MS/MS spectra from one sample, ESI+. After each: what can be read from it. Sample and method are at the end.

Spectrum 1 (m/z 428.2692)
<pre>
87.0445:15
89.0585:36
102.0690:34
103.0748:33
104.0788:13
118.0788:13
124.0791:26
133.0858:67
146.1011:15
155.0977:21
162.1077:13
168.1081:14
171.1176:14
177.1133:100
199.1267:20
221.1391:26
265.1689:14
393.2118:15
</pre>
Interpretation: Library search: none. No formula scored well. By mass alone: 87.0445 C4H7O2+. It comes off at 234 s.

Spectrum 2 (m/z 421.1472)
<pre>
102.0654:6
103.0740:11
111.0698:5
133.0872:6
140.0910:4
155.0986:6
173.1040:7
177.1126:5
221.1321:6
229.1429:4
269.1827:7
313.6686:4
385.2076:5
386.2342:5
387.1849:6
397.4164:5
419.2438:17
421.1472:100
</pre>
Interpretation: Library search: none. No formula scored well. By mass alone: 102.0654 C3H8N3O+. It comes off at 238 s.

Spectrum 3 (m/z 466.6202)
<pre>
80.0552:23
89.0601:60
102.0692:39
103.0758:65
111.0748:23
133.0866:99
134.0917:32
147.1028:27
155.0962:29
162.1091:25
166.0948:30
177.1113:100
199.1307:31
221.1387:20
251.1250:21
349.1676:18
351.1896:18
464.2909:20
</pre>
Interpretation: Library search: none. No formula scored well. By mass alone: 89.0601 C4H9O2+. It comes off at 239 s.

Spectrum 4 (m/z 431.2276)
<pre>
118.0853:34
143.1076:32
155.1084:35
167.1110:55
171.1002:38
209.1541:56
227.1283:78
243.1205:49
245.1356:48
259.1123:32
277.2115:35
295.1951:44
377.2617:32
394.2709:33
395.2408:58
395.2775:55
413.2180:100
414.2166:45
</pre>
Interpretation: Best ion formula, uncertain: C21H35O9+. This scan alone may not settle the call. Some main peaks are unassigned, so the spectrum may be mixed. It comes off at 248 s.

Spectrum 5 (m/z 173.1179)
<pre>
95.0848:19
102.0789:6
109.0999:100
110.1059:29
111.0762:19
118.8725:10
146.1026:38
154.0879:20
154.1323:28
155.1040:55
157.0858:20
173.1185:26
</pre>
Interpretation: Best ion formula, uncertain: C9H17O3+. This scan alone may not settle the call. It comes off at 254 s.

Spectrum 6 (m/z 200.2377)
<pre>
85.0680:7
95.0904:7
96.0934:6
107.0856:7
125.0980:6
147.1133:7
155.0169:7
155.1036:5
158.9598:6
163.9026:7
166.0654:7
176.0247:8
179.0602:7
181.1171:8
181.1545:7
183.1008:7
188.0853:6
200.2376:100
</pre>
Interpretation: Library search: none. No formula scored well. It comes off at 256 s.

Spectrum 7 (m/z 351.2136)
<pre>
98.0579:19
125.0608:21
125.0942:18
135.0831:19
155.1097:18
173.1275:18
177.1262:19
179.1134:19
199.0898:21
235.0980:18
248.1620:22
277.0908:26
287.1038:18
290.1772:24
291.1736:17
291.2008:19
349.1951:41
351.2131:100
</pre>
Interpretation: Best ion formula, uncertain: C18H32NaO5+. This ion alone may not settle the call. It comes off at 269 s.

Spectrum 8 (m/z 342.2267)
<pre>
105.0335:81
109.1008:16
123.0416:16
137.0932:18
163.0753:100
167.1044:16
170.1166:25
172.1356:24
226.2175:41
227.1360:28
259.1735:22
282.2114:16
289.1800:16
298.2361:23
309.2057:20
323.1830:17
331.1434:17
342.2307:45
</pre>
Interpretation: Best ion formula, uncertain: C18H32NO5+. This scan alone may not settle the call. It comes off at 273 s.

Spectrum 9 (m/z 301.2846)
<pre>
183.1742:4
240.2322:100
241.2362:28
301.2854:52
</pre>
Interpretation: Likely formula C17H36N2O2 ([M+H]+, ion C17H37N2O2+). This scan alone may not settle the call. Confidence 0.77. It comes off at 280 s.
Annotated peaks: 301.2854 precursor | 240.2322 C15H30NO+
Possible structures (probability): 27% lauramidopropyl dimethylamine oxide, CCCCCCCCCCCC(=O)NCCC[N+](C)(C)[O-] as [M+H]+ | 5% N-[3-(1-hydroxyethylamino)propyl]dodecanamide, CCCCCCCCCCCC(=O)NCCCNC(C)O as [M+H]+ | 4% N-[3-(2-hydroxyethylamino)propyl]dodecanamide, CCCCCCCCCCCC(=O)NCCCNCCO as [M+H]+ | 4% 3-(dodecanoylamino)propyl-hydroxy-dimethylazanium, CCCCCCCCCCCC(=O)NCCC[N+](C)(C)O as [M]+ | 3% N-[2-(2-hydroxyethylamino)ethyl]tridecanamide, CCCCCCCCCCCCC(=O)NCCNCCO as [M+H]+ | 57% none of these

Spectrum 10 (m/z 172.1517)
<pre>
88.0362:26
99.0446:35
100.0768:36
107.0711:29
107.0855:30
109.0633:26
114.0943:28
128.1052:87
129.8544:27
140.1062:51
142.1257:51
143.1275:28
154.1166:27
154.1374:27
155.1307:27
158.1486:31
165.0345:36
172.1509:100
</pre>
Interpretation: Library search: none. No formula scored well. It comes off at 281 s.

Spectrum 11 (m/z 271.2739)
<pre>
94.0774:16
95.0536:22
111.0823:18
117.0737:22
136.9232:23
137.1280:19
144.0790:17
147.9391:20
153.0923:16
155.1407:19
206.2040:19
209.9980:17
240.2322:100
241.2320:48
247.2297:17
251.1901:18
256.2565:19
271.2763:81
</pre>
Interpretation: Best ion formula, uncertain: C16H35N2O+. This scan alone may not settle the call. Some main peaks are unassigned, so the spectrum may be mixed. It comes off at 282 s.

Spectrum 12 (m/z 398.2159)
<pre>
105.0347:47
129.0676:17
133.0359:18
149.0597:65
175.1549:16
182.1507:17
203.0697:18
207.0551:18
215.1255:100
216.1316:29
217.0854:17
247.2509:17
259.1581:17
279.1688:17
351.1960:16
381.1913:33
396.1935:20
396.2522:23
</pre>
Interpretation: Best ion formula, uncertain: C20H32NO7+. This scan alone may not settle the call. It comes off at 300 s.

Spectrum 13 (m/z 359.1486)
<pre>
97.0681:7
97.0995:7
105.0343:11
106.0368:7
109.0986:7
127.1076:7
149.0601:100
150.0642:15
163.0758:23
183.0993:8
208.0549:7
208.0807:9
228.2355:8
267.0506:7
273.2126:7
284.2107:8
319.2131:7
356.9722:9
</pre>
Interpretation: Best ion formula, uncertain: C18H24NaO6+. Confidence 0.58. It comes off at 330 s.
Annotated peaks: 183.0993 C8H16NaO3+ | 105.0343 C7H5O+

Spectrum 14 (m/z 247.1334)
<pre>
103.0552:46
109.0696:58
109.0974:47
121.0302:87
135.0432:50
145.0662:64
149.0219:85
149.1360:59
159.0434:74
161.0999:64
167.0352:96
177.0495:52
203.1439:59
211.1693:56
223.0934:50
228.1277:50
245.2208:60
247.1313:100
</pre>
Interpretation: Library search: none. No formula scored well. Precursor loses CO2 to 203.1439. It comes off at 336 s.

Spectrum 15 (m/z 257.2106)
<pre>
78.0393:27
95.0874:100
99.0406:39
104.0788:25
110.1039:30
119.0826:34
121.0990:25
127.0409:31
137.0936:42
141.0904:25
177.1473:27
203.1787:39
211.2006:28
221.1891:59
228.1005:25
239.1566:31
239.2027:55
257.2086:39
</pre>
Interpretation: Ion formula C15H29O3+; adduct and structure open. This scan alone may not settle the call. Some main peaks are unassigned, so the spectrum may be mixed. It comes off at 337 s.

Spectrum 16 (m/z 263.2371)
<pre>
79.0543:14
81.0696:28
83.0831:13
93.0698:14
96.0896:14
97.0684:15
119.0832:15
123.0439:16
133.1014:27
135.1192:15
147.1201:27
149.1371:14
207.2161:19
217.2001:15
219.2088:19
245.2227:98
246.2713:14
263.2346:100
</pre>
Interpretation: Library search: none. No formula scored well. By mass alone: 135.1192 C10H15+. It comes off at 369 s.

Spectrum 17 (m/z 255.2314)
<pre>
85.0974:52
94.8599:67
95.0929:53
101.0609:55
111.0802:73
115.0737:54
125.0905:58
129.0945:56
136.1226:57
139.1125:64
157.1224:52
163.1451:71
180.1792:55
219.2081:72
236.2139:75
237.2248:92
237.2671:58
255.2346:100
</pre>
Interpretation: Best ion formula, uncertain: C16H31O2+. Some main peaks are unassigned, so the spectrum may be mixed. It comes off at 371 s.

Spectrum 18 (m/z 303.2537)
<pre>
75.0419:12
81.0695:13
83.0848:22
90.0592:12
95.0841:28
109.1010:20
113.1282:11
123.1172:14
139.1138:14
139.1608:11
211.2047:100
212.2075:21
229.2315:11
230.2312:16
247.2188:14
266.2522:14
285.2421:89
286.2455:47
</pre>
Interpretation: Best ion formula, uncertain: C17H35O4+. It comes off at 387 s.

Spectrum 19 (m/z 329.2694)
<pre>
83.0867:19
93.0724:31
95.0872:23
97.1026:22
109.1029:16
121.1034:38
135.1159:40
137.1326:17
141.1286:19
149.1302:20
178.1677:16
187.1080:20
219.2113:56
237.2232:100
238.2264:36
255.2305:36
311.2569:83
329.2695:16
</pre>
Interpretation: Likely the lipid MG 16:1 (C19H36O4, [M+H]+). It comes off at 404 s.

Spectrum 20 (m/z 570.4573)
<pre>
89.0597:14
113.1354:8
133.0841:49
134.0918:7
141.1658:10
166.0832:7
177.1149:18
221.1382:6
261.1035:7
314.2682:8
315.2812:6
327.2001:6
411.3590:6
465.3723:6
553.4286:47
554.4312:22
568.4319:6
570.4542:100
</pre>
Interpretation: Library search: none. No formula scored well. Precursor loses NH3 to 553.4286. By mass alone: 141.1658 C10H21+, 89.0597 C4H9O2+. It comes off at 425 s.

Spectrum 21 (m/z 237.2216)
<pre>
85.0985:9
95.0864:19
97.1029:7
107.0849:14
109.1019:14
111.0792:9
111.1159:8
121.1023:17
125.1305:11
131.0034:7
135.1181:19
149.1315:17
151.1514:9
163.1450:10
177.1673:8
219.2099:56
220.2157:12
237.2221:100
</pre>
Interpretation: Best ion formula, uncertain: C16H29O+. It comes off at 432 s.

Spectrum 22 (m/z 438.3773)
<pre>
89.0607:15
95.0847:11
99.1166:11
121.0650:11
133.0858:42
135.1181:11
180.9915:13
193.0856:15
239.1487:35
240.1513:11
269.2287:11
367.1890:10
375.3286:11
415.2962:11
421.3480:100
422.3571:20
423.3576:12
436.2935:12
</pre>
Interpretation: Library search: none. No formula scored well. By mass alone: 99.1166 C7H15+, 89.0607 C4H9O2+. It comes off at 433 s.

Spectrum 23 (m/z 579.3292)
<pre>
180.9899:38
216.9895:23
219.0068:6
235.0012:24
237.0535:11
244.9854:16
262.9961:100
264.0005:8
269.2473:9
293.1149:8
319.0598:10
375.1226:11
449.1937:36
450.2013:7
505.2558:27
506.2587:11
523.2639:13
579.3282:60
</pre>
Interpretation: Best ion formula, uncertain: C28H52O10P+. Confidence 0.67. It comes off at 445 s.
Annotated peaks: 579.3282 precursor | 505.2558 C24H42O9P+ | 449.1937 C20H34O9P+ | 293.1149 C12H22O6P+ | 269.2473 C17H33O2+ | 262.9961 C8H8O8P+ | 244.9854 C8H6O7P+ | 237.0535 C8H14O6P+ | 235.0012 C7H8O7P+ | 219.0068 C7H8O6P+ | 216.9895 C7H6O6P+ | 180.9899 C4H6O6P+

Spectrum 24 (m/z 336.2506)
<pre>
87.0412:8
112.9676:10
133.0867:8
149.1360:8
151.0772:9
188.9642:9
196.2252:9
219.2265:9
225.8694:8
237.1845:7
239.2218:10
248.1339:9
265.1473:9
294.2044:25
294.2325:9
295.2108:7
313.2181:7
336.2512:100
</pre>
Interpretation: Ion formula C18H35NNaO3+; adduct and structure open. This ion alone may not settle the call. It comes off at 452 s.

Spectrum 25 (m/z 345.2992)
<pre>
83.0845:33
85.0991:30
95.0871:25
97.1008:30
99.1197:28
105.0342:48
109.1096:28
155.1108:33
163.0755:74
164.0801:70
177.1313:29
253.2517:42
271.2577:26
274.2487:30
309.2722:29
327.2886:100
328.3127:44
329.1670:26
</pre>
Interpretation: Best ion formula, uncertain: C20H41O4+. This scan alone may not settle the call. Some main peaks are unassigned, so the spectrum may be mixed. It comes off at 454 s.

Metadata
Source: Homo sapiens
MS platform: maXis
Preparation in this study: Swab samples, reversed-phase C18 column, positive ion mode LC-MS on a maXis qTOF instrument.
This injection: material: skin swab, head; method: C18 column, positive mode, maXis
Dataset: Surferbiome Morocco
